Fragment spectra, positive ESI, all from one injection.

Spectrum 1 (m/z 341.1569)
pk 97.065 1000 "C6H9O+"
pk 193.084 799 "C9H14NaO3+"
pk 123.081 651
pk 123.042 556 "C5H8NaO2+"
pk 341.156 504 "C15H26NaO7+ (precursor)"
pk 121.101 441
pk 137.057 337 "C6H10NaO2+"
pk 197.079 331 "C8H14NaO4+"
pk 115.075 316 "C6H11O2+"
pk 109.065 300 "C7H9O+"
pk 99.044 289 "C5H7O2+"
pk 137.096 286 "C9H13O+"
pk 95.086 277 "C7H11+"
pk 111.044 275 "C6H7O2+"
pk 255.120 259 "C11H20NaO5+ (loss of C4H6O2)"
pk 111.081 252 "C7H11O+"
pk 139.076 250 "C8H11O2+"
pk 139.112 240 "C9H15O+"
pk 267.121 239 "C12H20NaO5+ (loss of C3H6O2)"
pk 101.060 234 "C5H9O2+"
pk 113.060 195 "C6H9O2+"
pk 169.086 193 "C9H13O3+"
Annotation?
Ion C15H26NaO7+, likely [M+Na]+ of C15H26O7; structure open. This ion alone may not settle the call. (p = 0.71). Eluted at 196 s.

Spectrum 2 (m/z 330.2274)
pk 123.081 1000
pk 97.065 411 "C6H9O+"
pk 113.060 349 "C6H9O2+"
pk 169.086 342 "C9H13O3+"
pk 109.065 310 "C7H9O+"
pk 101.060 278 "C5H9O2+"
pk 111.044 265 "C6H7O2+"
pk 111.081 212 "C7H11O+"
pk 99.044 207 "C5H7O2+"
pk 125.096 192 "C8H13O+"
pk 269.175 188 "C15H25O4+ (loss of C2H7NO)"
pk 121.101 183
pk 127.076 182 "C7H11O2+"
pk 74.097 174
pk 95.086 169 "C7H11+"
pk 315.181 164
pk 251.164 149 "C15H23O3+ (loss of C2H9NO2)"
pk 295.154 148
pk 153.091 143 "C9H13O2+"
pk 137.096 136 "C9H13O+"
pk 141.091 124 "C8H13O2+"
pk 167.107 123 "C10H15O2+"
What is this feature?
Ion C17H32NO5+, likely [M+NH4]+ of C17H28O5; structure open. (p = 0.80). Eluted at 197 s.

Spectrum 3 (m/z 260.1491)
pk 127.076 1000 "C7H11O2+"
pk 97.065 773 "C6H9O+"
pk 99.081 714 "C6H11O+"
pk 139.112 703 "C9H15O+"
pk 121.101 681
pk 123.081 646
pk 95.086 620 "C7H11+"
pk 125.060 612 "C7H9O2+"
pk 111.044 599 "C6H7O2+"
pk 137.097 581 "C9H13O+"
pk 109.065 553 "C7H9O+"
pk 113.060 517 "C6H9O2+"
pk 169.086 505 "C9H13O3+ (loss of C3H9NO2)"
pk 183.102 465 "C10H15O3+ (loss of C2H7NO2)"
pk 155.107 464 "C9H15O2+"
pk 101.060 462 "C5H9O2+"
pk 167.107 380 "C10H15O2+ (loss of C2H7NO3)"
pk 243.123 358 "C12H19O5+ (loss of NH3)"
pk 195.139 338
pk 185.118 302 "C10H17O3+ (loss of C2H5NO2)"
pk 225.113 266 "C12H17O4+ (loss of H2O + NH3)"
pk 197.118 263 "C11H17O3+ (loss of CH5NO2)"
What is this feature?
Ion formula probably C12H22NO5+. This scan alone may not settle the call. (p = 0.82). Eluted at 198 s.

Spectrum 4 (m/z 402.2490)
pk 123.081 1000
pk 97.065 837 "C6H9O+"
pk 99.044 715 "C5H7O2+"
pk 169.086 574 "C9H13O3+"
pk 115.076 472 "C6H11O2+"
pk 109.065 421 "C7H9O+"
pk 101.060 377 "C5H9O2+"
pk 113.060 365 "C6H9O2+"
pk 74.097 299
pk 121.101 298
pk 111.081 294 "C7H11O+"
pk 137.096 275 "C9H13O+"
pk 95.086 260 "C7H11+"
pk 99.081 226 "C6H11O+"
pk 107.086 218 "C8H11+"
pk 157.086 201 "C8H13O3+"
pk 153.091 190 "C9H13O2+"
pk 125.060 178 "C7H9O2+"
pk 109.101 176 "C8H13+"
pk 141.091 163 "C8H13O2+"
pk 139.076 160 "C8H11O2+"
pk 93.070 159 "C7H9+"
Which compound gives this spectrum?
Ion formula probably C20H36NO7+. (p = 0.80). Eluted at 216 s.

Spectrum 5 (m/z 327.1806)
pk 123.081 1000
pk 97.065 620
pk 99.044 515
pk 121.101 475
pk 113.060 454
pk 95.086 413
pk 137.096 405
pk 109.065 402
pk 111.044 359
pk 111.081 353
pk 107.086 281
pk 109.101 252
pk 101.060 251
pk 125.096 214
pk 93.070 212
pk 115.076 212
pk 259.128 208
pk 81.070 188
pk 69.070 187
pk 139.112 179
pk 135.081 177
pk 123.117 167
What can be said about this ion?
Ranked ion formulas (unconfirmed): C17H27O6+, score 0.82. Under C17H27O6+: main product ions: 139.112 C9H15O+, 137.096 C9H13O+, 135.081 C9H11O+, 125.096 C8H13O+, 123.117 C9H15+, 115.076 C6H11O2+, 113.060 C6H9O2+, 111.081 C7H11O+, 111.044 C6H7O2+, 109.101 C8H13+, 109.065 C7H9O+, 107.086 C8H11+, 101.060 C5H9O2+, 99.044 C5H7O2+, 97.065 C6H9O+, 95.086 C7H11+, 93.070 C7H9+, 81.070 C6H9+, 69.070 C5H9+. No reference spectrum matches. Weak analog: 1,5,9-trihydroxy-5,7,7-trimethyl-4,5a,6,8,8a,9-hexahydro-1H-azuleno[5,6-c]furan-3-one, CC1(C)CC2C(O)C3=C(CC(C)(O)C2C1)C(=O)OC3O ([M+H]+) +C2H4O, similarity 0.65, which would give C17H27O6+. Eluted at 241 s.

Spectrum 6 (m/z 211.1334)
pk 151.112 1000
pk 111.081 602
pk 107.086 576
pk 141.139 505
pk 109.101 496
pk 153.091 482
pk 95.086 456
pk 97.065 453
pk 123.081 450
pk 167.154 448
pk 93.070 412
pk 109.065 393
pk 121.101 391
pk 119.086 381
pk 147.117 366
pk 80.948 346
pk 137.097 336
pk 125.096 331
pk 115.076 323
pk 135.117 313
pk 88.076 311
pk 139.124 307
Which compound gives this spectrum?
Mass differences fit C2H4O2 to 151.112, CH2O2 + H2O to 147.117. Low-mass fragments fit 151.112 C10H15O+, 147.117 C11H15+, 141.139 C8H17N2+, 139.124 C8H15N2+, 137.097 C9H13O+, 135.117 C10H15+, 125.096 C8H13O+, 119.086 C9H11+, 115.076 C6H11O2+, 111.081 C7H11O+, 109.101 C8H13+, 109.065 C7H9O+, 107.086 C8H11+, 97.065 C6H9O+, 95.086 C7H11+, 93.070 C7H9+, 88.076 C4H10NO+. No confident formula. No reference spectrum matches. Eluted at 242 s.

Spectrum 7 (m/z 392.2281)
pk 149.024 1000 "C8H5O3+"
pk 113.060 214 "C6H9O2+"
pk 97.065 206 "C6H9O+"
pk 71.086 162 "C5H11+"
pk 150.027 140
pk 167.034 126 "C8H7O4+"
pk 99.044 120 "C5H7O2+"
pk 57.070 111 "C4H9+"
pk 59.050 111 "C3H7O+"
pk 99.081 92 "C6H11O+"
pk 111.081 92 "C7H11O+"
pk 127.076 91 "C7H11O2+"
pk 101.060 89 "C5H9O2+"
pk 57.034 87 "C3H5O+"
pk 123.081 84
pk 95.086 74 "C7H11+"
pk 69.070 65 "C5H9+"
pk 71.049 60 "C4H7O+"
pk 55.055 59 "C4H7+"
pk 131.071 54 "C6H11O3+"
pk 69.034 52 "C4H5O+"
pk 91.890 52
Which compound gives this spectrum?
Ion formula probably C18H34NO8+. (p = 0.76). Eluted at 254 s.

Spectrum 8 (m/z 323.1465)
pk 123.081 1000
pk 193.084 758 "C9H14NaO3+"
pk 137.058 555 "C6H10NaO2+"
pk 123.042 536 "C5H8NaO2+"
pk 97.065 368 "C6H9O+"
pk 267.159 365
pk 121.101 329
pk 109.065 264 "C7H9O+"
pk 169.086 243 "C9H13O3+"
pk 139.112 226 "C9H15O+"
pk 109.102 213 "C8H13+"
pk 99.044 209 "C5H7O2+"
pk 119.086 206 "C9H11+"
pk 95.086 199 "C7H11+"
pk 235.131 198 "C12H20NaO3+ (loss of C3H4O3)"
pk 323.147 195 "C15H24NaO6+ (precursor)"
pk 107.086 191 "C8H11+"
pk 163.112 187 "C11H15O+"
pk 179.107 181 "C11H15O2+"
pk 137.097 177 "C9H13O+"
pk 133.102 163 "C10H13+"
pk 197.079 148 "C8H14NaO4+"
Best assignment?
Ion C15H24NaO6+, likely [M+Na]+ of C15H24O6; structure open. (p = 0.77). Eluted at 258 s.

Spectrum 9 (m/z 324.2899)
pk 62.060 1000 "C2H8NO+"
pk 95.086 134 "C7H11+"
pk 69.070 104 "C5H9+"
pk 324.290 101 "C20H38NO2+ (precursor)"
pk 81.070 99 "C6H9+"
pk 109.101 95 "C8H13+"
pk 67.055 77 "C5H7+"
pk 83.086 72 "C6H11+"
pk 123.117 56 "C9H15+"
pk 121.102 55
pk 306.280 46 "C20H36NO+ (loss of H2O)"
pk 307.264 41 "C20H35O2+ (loss of NH3)"
pk 80.948 37
pk 137.133 36
pk 93.070 36
pk 107.086 35
pk 91.888 32
pk 123.081 31
pk 135.118 30
pk 57.070 30
pk 97.101 29
pk 79.055 28
What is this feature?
A weak lead: NAE 18:2, C20H37NO2, [M+H]+. (p = 0.66). Eluted at 354 s.

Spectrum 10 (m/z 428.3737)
pk 165.091 1000 "C10H13O2+"
pk 109.101 137 "C8H13+"
pk 123.117 130 "C9H15+"
pk 69.070 120 "C5H9+"
pk 95.086 113 "C7H11+"
pk 121.101 90
pk 166.095 74
pk 137.096 71 "C9H13O+"
pk 81.070 70 "C6H9+"
pk 83.086 69 "C6H11+"
pk 97.101 69 "C7H13+"
pk 123.081 48
pk 151.148 47 "C11H19+"
pk 90.977 43
pk 135.117 41 "C10H15+"
pk 119.086 39
pk 57.070 38
pk 155.011 38
pk 155.107 36
pk 301.819 36
pk 97.065 35
pk 285.926 34
Best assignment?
Ion formula probably C25H50NO4+. (p = 0.87). Eluted at 359 s.

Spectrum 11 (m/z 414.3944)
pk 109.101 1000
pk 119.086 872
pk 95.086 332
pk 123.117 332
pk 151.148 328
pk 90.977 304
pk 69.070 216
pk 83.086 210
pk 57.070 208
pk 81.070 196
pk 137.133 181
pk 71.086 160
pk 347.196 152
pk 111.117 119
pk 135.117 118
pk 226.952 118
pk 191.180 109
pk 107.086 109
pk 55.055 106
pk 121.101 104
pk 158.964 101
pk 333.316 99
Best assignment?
Ranked ion formulas (unconfirmed): C25H52NO3+, score 0.72. The first would be C25H51NO3 as [M+H]+. Under C25H52NO3+: peaks explained: 333.316 C23H41O+, 191.180 C14H23+, 151.148 C11H19+, 137.133 C10H17+, 135.117 C10H15+, 123.117 C9H15+, 119.086 C9H11+, 111.117 C8H15+, 109.101 C8H13+, 107.086 C8H11+, 95.086 C7H11+, 83.086 C6H11+, 81.070 C6H9+, 71.086 C5H11+, 69.070 C5H9+, 57.070 C4H9+, 55.055 C4H7+. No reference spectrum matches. Eluted at 379 s.

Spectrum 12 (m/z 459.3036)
pk 347.178 1000 "C20H28O3P+"
pk 291.115 625 "C16H20O3P+"
pk 235.052 398 "C12H12O3P+"
pk 119.086 350 "C9H11+"
pk 57.070 156 "C4H9+"
pk 348.180 145
pk 135.081 129
pk 292.118 118
pk 403.240 105 "C24H36O3P+ (loss of C4H8)"
pk 442.076 63
pk 236.055 58
pk 164.140 58
pk 157.189 57
pk 97.118 54
pk 89.060 52
pk 82.074 46
pk 60.083 41
What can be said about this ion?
Ion C28H44O3P+, likely [M+H]+ of C28H43O3P; structure open. (p = 0.88). Eluted at 453 s.
Ranked candidates for C28H43O3P [M+H]+: bis(2,4-ditert-butylphenyl) hydrogen phosphite, CC(C)(C)c1ccc(OP(O)Oc2ccc(C(C)(C)C)cc2C(C)(C)C)c(C(C)(C)C)c1: 49% | bis(3,5-ditert-butylphenyl) hydrogen phosphite, CC(C)(C)c1cc(OP(O)Oc2cc(C(C)(C)C)cc(C(C)(C)C)c2)cc(C(C)(C)C)c1: 3% | bis(3,4-ditert-butylphenyl) hydrogen phosphite, CC(C)(C)c1ccc(OP(O)Oc2ccc(C(C)(C)C)c(C(C)(C)C)c2)cc1C(C)(C)C: 3% | none of these: 45%

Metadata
Organism or sample type: Mus musculus
Instrument: Q Exactive
Preparation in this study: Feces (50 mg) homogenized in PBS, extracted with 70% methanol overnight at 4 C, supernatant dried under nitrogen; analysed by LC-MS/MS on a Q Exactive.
Run details: treatment: mono-colonized with Prevotella buccae; material: feces
Title: Mono-Colonized GF Reporter Mice
Tags: Germ-free, Mouse
Repository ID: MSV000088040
